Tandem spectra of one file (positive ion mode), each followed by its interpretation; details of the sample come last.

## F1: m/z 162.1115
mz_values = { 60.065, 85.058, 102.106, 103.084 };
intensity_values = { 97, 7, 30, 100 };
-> Best ion formula, uncertain: C7H16NO3+. A better scan would help confirm this. Much of the strong signal is not assigned to this ion. RT 1.9 min.

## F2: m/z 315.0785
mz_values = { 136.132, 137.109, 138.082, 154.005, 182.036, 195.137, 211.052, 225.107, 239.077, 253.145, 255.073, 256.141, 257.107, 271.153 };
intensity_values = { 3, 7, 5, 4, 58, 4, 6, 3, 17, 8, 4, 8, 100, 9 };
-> Best ion formula, uncertain: C10H16N2NaO8+. A better scan would help confirm this. Much of the strong signal is not assigned to this ion. RT 1.9 min.

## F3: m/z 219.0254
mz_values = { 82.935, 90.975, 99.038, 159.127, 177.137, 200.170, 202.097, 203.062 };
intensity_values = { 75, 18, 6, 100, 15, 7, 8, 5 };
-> Reads as inorganic or metal-containing ion. A better scan would help confirm this. RT 1.9 min.

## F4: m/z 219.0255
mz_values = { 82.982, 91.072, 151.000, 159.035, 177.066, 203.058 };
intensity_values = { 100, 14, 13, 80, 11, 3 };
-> Reads as inorganic or metal-containing ion. A better scan would help confirm this. RT 1.8 min.

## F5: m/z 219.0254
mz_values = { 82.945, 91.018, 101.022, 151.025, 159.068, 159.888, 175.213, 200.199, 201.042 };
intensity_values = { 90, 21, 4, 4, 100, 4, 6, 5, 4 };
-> Reads as inorganic or metal-containing ion. A better scan would help confirm this. RT 1.9 min.

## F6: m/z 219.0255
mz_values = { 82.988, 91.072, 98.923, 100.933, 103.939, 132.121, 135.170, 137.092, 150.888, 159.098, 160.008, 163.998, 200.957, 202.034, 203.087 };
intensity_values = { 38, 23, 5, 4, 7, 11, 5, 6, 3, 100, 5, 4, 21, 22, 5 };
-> Reads as inorganic or metal-containing ion. A better scan would help confirm this. RT 1.9 min.

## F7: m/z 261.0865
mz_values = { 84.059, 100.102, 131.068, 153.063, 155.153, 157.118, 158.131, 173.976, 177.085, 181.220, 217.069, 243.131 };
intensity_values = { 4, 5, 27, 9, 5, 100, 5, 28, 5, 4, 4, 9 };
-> Composition C8H18N2NaO4S+; not identified further. A better scan would help confirm this. RT 1.8 min.

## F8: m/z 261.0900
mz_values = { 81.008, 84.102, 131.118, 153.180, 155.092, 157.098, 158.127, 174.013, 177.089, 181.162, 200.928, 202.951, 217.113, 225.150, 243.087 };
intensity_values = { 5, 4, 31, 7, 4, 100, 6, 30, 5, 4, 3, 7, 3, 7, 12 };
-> Likely 4-(2-Hydroxyethyl)-1-piperazineethanesulfonic acid, O=S(=O)(O)CCN1CCN(CCO)CC1 (C8H18N2O4S, [M+Na]+). Likely class: Diazinanes. A better scan would help confirm this. RT 1.9 min.
Peaks: 81.008 C3HN2O+ | 131.118 C6H15N2O+ (*N1CCN(CCO)CC1) | 157.098 C7H13N2O2+
Chance of each structure for C8H18N2O4S [M+Na]+: 4-(2-Hydroxyethyl)-1-piperazineethanesulfonic acid, O=S(=O)(O)CCN1CCN(CCO)CC1 (84%) | something else (16%)

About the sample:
MS platform: LTQ Orbitrap Velos (Thermo Scientific)
Preparation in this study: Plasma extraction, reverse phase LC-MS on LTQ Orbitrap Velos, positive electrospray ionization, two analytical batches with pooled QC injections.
Run details: run type: pooled QC
Project: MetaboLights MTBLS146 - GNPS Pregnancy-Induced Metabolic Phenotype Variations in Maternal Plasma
